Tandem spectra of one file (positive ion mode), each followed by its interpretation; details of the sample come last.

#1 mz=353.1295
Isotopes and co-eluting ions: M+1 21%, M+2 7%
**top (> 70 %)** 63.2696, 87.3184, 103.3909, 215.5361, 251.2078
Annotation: Tentative composition C23H22KO+. Another ion of the same compound would help confirm this. Some main peaks are unassigned, so the spectrum may be mixed. tR 434 s.

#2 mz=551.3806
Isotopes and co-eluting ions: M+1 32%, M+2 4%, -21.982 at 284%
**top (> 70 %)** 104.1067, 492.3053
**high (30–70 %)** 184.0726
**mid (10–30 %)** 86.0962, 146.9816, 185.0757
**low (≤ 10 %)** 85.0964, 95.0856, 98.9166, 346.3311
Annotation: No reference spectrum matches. No confident formula. Losses from the precursor: C3H9N to 492.3053. Small ions: 104.1067 C5H14NO+, 95.0856 C7H11+, 86.0962 C5H12N+. Often a marker: 104.1067 (choline); isomers are possible. tR 439 s.

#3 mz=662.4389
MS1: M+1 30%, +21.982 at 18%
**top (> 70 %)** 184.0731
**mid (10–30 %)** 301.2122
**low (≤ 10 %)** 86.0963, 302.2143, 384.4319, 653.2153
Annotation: Ion C34H65NO9P+, likely [M+H-H2O]+ of C34H66NO10P; structure open. Confidence 0.72. tR 449 s.
Peaks:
- 86.0963 C5H12N+
- 184.0731 C5H15NO4P+

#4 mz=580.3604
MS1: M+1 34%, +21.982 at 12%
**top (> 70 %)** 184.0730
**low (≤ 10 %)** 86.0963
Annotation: Ion C28H55NO9P+, likely [M+H]+ of C28H54NO9P; structure open. Class: Glycerophospholipids. Confidence 0.93. tR 421 s.
Peaks:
- 86.0963 C5H12N+
- 184.0730 C5H15NO4P+

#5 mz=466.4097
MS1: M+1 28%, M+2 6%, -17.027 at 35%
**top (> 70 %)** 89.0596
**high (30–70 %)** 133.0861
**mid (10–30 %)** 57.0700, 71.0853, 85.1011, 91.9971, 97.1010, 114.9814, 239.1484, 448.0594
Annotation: Tentatively CCCCCCCCCCCCCCCOCCOCCOCCOCCOCCO or a related isomer (C25H52O6, [M+NH4]+). Confidence 0.54. tR 407 s.
Candidates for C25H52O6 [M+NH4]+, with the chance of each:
- CCCCCCCCCCCCCCCOCCOCCOCCOCCOCCO 0.54
- none of these 0.46
Peaks:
- 57.0700 C4H9+
- 71.0853 C5H11+
- 85.1011 C6H13+
- 97.1010 C7H13+
- 239.1484 C10H23O6+

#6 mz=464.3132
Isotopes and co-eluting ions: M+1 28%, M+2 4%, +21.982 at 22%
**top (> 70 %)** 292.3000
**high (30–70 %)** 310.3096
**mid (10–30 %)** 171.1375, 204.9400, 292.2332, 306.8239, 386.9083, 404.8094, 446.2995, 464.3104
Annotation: Tentatively the lipid LPE O-18:2 (C23H46NO6P, [M+H]+). This scan alone may not settle the call. Confidence 0.55. tR 472 s.
Peaks:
- 171.1375 C10H19O2+
- 292.3000 C20H38N+
- 310.3096 C20H40NO+
- 464.3104 C23H47NO6P+ precursor

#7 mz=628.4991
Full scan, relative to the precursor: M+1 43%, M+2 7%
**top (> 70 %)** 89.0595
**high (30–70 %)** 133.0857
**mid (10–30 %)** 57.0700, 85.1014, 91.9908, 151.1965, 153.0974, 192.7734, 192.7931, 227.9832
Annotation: Ion C32H70NO10+, likely [M+NH4]+ of C32H66O10; structure open. Confidence 0.75. tR 455 s.
Candidates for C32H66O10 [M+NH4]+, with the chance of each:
- CCCCCCCCCCCCCCOCCOCCOCCOCCOCCOCCOCCOCCOCCO 0.43
- none of these 0.57
Peaks:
- 57.0700 C4H9+
- 85.1014 C6H13+
- 89.0595 C4H9O2+
- 133.0857 C6H13O3+

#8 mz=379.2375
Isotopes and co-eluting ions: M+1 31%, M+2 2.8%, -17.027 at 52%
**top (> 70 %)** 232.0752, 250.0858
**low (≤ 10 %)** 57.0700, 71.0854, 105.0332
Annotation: Octocrylene, CCCCC(CC)COC(=O)C(C#N)=C(c1ccccc1)c1ccccc1; C24H27NO2, [M+NH4]+. No standard was run. Some main peaks are unassigned, so the spectrum may be mixed. tR 448 s.

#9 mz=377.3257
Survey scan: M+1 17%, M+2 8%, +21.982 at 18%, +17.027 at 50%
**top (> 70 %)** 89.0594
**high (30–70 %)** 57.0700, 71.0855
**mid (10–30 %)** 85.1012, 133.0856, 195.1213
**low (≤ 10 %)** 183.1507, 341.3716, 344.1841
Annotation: Tentatively 2-[2-[2-(2-tridecoxyethoxy)ethoxy]ethoxy]ethanol, CCCCCCCCCCCCCOCCOCCOCCOCCO or a related isomer (C21H44O5, [M+H]+). Class: Organooxygen compounds. Confidence 0.52. tR 455 s.
Candidates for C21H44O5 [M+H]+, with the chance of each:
- 2-[2-[2-(2-tridecoxyethoxy)ethoxy]ethoxy]ethanol, CCCCCCCCCCCCCOCCOCCOCCOCCO 0.35
- none of these 0.65
Peaks:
- 57.0700 C4H9+
- 71.0855 C5H11+
- 85.1012 C6H13+

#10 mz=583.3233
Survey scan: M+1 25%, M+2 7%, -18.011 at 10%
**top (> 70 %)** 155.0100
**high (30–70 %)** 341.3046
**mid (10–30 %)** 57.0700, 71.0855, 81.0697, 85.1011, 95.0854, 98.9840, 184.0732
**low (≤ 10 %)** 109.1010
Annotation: Probably LPI 18:0, C27H53O12P, as [M+H-H2O]+. Confidence 0.89. tR 419 s.
Peaks:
- 57.0700 C4H9+
- 71.0855 C5H11+
- 81.0697 C6H9+
- 85.1011 C6H13+
- 95.0854 C7H11+
- 98.9840 H4O4P+
- 109.1010 C8H13+
- 155.0100 C3H8O5P+
- 184.0732 C9H12O4+•
- 341.3046 C21H41O3+

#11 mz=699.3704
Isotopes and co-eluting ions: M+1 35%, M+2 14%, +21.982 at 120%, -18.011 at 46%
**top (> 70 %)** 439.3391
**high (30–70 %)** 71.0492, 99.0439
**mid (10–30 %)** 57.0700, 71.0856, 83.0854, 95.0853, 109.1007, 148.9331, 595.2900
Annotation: Tentative composition C32H60O14P+. Confidence 0.90. tR 416 s.
Peaks:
- 57.0700 C4H9+
- 71.0492 C4H7O+
- 71.0856 C5H11+
- 83.0854 C6H11+
- 95.0853 C7H11+
- 99.0439 C5H7O2+
- 109.1007 C8H13+

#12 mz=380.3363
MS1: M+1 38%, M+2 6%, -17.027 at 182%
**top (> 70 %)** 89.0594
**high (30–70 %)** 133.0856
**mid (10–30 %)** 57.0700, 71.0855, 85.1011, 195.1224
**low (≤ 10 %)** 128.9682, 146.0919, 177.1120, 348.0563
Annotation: [M+NH4]+ of C20H42O5; probably 3,6,9,12-Tetraoxatetracosan-1-ol, CCCCCCCCCCCCOCCOCCOCCOCCO or a near isomer. Class: Organooxygen compounds. Confidence 0.80. tR 426 s.
Candidates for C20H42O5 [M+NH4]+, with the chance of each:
- 3,6,9,12-Tetraoxatetracosan-1-ol, CCCCCCCCCCCCOCCOCCOCCOCCO 0.80
- 2-[2-[2-[2-(5-methylundecoxy)ethoxy]ethoxy]ethoxy]ethanol, CCCCCCC(C)CCCCOCCOCCOCCOCCO 0.05
- none of these 0.15
Peaks:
- 57.0700 C4H9+
- 71.0855 C5H11+
- 85.1011 C6H13+
- 195.1224 C8H19O5+

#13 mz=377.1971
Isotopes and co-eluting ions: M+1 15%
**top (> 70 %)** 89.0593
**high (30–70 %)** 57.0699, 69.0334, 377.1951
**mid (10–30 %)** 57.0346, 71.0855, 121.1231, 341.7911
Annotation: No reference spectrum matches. Tentative formulas, best first: C22H25N4O2+ (score 0.39, explains 65%). Small ions: 89.0593 C4H9O2+, 71.0855 C5H11+, 69.0334 C4H5O+, 57.0699 C4H9+. Often a marker: 89.0593 (polyethylene glycol unit); isomers are possible. tR 447 s.

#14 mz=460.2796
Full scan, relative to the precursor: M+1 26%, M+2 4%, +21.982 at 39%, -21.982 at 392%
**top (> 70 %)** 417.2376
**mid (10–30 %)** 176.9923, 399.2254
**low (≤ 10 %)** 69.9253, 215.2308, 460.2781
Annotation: Probably LPE O-16:1, C21H44NO6P, as [M+Na]+. Confidence 0.73. tR 460 s.
Peaks:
- 176.9923 C3H7NaO5P+
- 399.2254 C19H37NaO5P+
- 417.2376 C19H39NaO6P+
- 460.2781 C21H44NNaO6P+ precursor

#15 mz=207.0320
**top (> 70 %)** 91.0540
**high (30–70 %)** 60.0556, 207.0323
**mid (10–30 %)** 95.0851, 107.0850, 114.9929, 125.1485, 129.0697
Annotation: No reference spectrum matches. No confident formula. Small ions: 91.0540 C7H7+. Often a marker: 91.0540 (benzyl or tropylium); isomers are possible. tR 416 s.

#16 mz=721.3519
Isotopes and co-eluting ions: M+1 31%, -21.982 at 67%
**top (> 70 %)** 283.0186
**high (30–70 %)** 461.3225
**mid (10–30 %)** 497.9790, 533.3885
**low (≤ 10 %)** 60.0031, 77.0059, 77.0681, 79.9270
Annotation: Tentatively the lipid PI 23:1;O (C32H59O14P, [M+Na]+). Another ion of the same compound would help confirm this. Confidence 0.60. tR 415 s.
Peaks:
- 283.0186 C6H13NaO9P+
- 461.3225 C26H46NaO5+

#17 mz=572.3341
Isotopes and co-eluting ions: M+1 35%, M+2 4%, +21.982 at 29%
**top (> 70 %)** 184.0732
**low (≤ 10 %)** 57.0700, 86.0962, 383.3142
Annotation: Tentative composition C29H51NO8P+. Confidence 0.64. tR 409 s.
Peaks:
- 57.0700 C4H9+
- 86.0962 C5H12N+
- 184.0732 C5H15NO4P+
- 383.3142 C23H43O4+

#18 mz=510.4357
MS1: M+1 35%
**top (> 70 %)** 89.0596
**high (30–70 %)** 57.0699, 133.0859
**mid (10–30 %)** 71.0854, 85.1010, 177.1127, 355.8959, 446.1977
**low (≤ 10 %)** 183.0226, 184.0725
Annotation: Tentatively CCCCCCCCCCCCCCCOCCOCCOCCOCCOCCOCCO or a related isomer (C27H56O7, [M+NH4]+). Confidence 0.53. tR 406 s.
Candidates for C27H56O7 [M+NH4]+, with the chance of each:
- CCCCCCCCCCCCCCCOCCOCCOCCOCCOCCOCCO 0.38
- none of these 0.62
Peaks:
- 57.0699 C4H9+
- 71.0854 C5H11+
- 85.1010 C6H13+

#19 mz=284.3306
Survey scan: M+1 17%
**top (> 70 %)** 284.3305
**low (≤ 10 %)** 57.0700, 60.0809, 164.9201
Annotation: Ion formula C19H42N+; adduct and structure open. tR 426 s.

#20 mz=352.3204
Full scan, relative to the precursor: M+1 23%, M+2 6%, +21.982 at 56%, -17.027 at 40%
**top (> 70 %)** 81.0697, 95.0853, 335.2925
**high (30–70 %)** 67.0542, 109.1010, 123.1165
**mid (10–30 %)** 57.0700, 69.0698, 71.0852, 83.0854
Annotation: Ion C22H42NO2+, likely [M+NH4]+ of C22H38O2; structure open. Confidence 0.89. tR 443 s.
Peaks:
- 57.0700 C4H9+
- 67.0542 C5H7+
- 69.0698 C5H9+
- 71.0852 C5H11+
- 81.0697 C6H9+
- 83.0854 C6H11+
- 95.0853 C7H11+
- 109.1010 C8H13+
- 123.1165 C9H15+

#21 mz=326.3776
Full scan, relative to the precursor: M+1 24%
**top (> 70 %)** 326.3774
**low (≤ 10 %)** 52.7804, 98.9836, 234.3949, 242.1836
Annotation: Ion formula C22H48N+; adduct and structure open. This scan alone may not settle the call. tR 407 s.

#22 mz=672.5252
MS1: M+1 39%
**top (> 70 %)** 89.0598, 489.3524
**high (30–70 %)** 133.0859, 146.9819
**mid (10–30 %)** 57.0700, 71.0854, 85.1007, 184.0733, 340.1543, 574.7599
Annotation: Ion C34H74NO11+, likely [M+NH4]+ of C34H70O11; structure open. Confidence 0.71. tR 450 s.
Candidates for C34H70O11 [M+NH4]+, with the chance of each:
- CCCCCCCCCCCCCCOCCOCCOCCOCCOCCOCCOCCOCCOCCOCCO 0.17
- none of these 0.83
Peaks:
- 57.0700 C4H9+
- 71.0854 C5H11+
- 85.1007 C6H13+
- 89.0598 C4H9O2+
- 133.0859 C6H13O3+
- 184.0733 C9H12O4+•

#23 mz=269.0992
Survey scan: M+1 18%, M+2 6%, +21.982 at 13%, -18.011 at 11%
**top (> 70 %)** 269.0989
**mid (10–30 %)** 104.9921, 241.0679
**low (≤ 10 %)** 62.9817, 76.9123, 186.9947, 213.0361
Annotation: Tentative composition C17H17OS+. The call may need more than this one scan. tR 447 s.

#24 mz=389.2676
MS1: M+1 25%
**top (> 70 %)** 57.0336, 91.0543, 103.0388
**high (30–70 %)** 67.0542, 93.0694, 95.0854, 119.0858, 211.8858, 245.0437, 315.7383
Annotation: Tentative composition C24H37O4+. Confidence 0.89. tR 416 s.
Candidates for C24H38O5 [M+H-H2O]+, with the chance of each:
- Alfaprostol, COC(=O)CCCC=CCC1C(O)CC(O)C1C#CC(O)CCC1CCCCC1 0.17
- none of these 0.83
Peaks:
- 57.0336 C3H5O+
- 67.0542 C5H7+
- 91.0543 C7H7+
- 93.0694 C7H9+
- 95.0854 C7H11+
- 103.0388 C4H7O3+
- 119.0858 C9H11+

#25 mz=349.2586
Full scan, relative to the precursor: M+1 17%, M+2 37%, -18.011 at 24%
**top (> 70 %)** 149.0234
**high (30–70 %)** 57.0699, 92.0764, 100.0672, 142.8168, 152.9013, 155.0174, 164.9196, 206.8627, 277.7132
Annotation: Tentative composition C18H37O6+. This scan alone may not settle the call. Some main peaks are unassigned, so the spectrum may be mixed. tR 458 s.

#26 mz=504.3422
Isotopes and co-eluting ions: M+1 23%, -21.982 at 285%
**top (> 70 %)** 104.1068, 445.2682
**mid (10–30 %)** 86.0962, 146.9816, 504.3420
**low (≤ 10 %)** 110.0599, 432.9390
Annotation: Tentatively the lipid LPC O-16:0 (C24H52NO6P, [M+Na]+). Confidence 0.64. tR 454 s.
Peaks:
- 86.0962 C5H12N+
- 104.1068 C5H14NO+
- 110.0599 C6H8NO+
- 146.9816 C2H5NaO4P+
- 445.2682 C21H43NaO6P+
- 504.3420 C24H52NNaO6P+ precursor

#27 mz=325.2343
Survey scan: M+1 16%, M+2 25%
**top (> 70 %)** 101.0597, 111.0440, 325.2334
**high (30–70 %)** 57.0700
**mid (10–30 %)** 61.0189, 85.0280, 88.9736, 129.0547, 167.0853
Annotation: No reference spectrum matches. Tentative formulas, best first: C17H34NaO4+ (score 0.23, explains 82%). Small ions: 111.0440 C6H7O2+, 101.0597 C5H9O2+, 85.0280 C4H5O2+, 57.0700 C4H9+. tR 435 s.

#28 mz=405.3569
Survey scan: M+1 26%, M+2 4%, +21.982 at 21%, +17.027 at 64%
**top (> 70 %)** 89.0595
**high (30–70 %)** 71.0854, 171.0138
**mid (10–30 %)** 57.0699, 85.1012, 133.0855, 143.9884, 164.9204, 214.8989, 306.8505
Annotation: Tentatively 2-[2-[2-(2-pentadecoxyethoxy)ethoxy]ethoxy]ethanol, CCCCCCCCCCCCCCCOCCOCCOCCOCCO or a related isomer (C23H48O5, [M+H]+). Confidence 0.63. tR 407 s.
Candidates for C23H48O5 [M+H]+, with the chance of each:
- 2-[2-[2-(2-pentadecoxyethoxy)ethoxy]ethoxy]ethanol, CCCCCCCCCCCCCCCOCCOCCOCCOCCO 0.63
- none of these 0.37
Peaks:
- 57.0699 C4H9+
- 71.0854 C5H11+
- 85.1012 C6H13+

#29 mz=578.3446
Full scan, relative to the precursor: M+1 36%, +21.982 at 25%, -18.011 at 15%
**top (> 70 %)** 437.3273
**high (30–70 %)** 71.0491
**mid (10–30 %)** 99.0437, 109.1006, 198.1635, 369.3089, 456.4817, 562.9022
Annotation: Tentative composition C28H53NO9P+. tR 440 s.
Peaks:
- 71.0491 C4H7O+
- 99.0437 C5H7O2+
- 109.1006 C8H13+

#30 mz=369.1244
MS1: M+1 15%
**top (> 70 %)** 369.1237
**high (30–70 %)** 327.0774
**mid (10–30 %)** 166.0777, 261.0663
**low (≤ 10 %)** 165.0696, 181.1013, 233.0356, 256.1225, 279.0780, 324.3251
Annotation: Ion C21H22O4P+, likely [M+H]+ of C21H21O4P; structure open. Confidence 0.97. tR 407 s.
Candidates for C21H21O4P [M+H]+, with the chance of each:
- Tri-o-tolyl phosphate, Cc1ccccc1OP(=O)(Oc1ccccc1C)Oc1ccccc1C 0.30
- Tris(4-methylphenyl) phosphate, Cc1ccc(OP(=O)(Oc2ccc(C)cc2)Oc2ccc(C)cc2)cc1 0.30
- Tri-m-Tolyl Phosphate, Cc1cccc(OP(=O)(Oc2cccc(C)c2)Oc2cccc(C)c2)c1 0.10
- none of these 0.30
Peaks:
- 165.0696 C13H9+
- 166.0777 C13H10+•
- 181.1013 C14H13+
- 233.0356 C12H10O3P+
- 261.0663 C14H14O3P+
- 279.0780 C14H16O4P+
- 327.0774 C18H16O4P+
- 369.1237 C21H22O4P+ precursor

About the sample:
Organism or sample type: Homo sapiens
MS platform: Thermo Q Exactive Orbitrap
Genotype: wild type
Strain: A549
Material: lung cancer cells
Method: reversed phase C18, positive mode
Treatment: 13C3 serine tracer
Time: 24 hours
Study: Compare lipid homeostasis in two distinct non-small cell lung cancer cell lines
